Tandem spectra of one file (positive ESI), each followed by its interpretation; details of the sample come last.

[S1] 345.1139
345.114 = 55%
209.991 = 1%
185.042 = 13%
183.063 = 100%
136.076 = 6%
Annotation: Likely formula C13H22O9 ([M+Na]+, ion C13H22NaO9+). Another ion of the same compound would help confirm this. tR 1.4 min.
Peak assignments: 183.063 = C7H12NaO4+ (C6H10O5 lost) | 185.042 = C6H10NaO5+ (C7H12O4 lost) | 345.114 = precursor

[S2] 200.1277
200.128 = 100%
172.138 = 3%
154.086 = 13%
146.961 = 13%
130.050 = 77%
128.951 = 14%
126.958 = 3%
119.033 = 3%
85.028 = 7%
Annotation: Likely formula C10H17NO3 ([M+H]+, ion C10H18NO3+). tR 1.4 min.
Peak assignments: 85.028 = C4H5O2+ (C6H13NO lost) | 130.050 = C5H8NO3+ (C5H10 lost) | 154.086 = C8H12NO2+ (C2H6O lost) | 200.128 = precursor

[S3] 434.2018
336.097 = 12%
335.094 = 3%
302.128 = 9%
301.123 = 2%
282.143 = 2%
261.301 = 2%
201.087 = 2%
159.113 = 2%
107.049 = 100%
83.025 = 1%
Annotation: [M+NH4]+ of C19H28O10; a weak lead is CCC(C)(O)C(O)C(=O)OCc1ccc(OC2OC(CO)C(O)C(O)C2O)cc1 or something close to it. tR 1.6 min.
Candidates for C19H28O10 [M+NH4]+, with the chance of each: 44% CCC(C)(O)C(O)C(=O)OCc1ccc(OC2OC(CO)C(O)C(O)C2O)cc1 | 56% something else
Peak assignments: 107.049 = C7H7O+

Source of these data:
Organism: Cucumis melo and Bacillus subtilis
MS platform: Q Exactive
Preparation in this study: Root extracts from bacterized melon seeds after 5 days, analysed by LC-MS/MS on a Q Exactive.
Setting: root position: inicio
Strain: FZB42
Material: seed root
Time: 5 days
Title: Bacterized roots 3
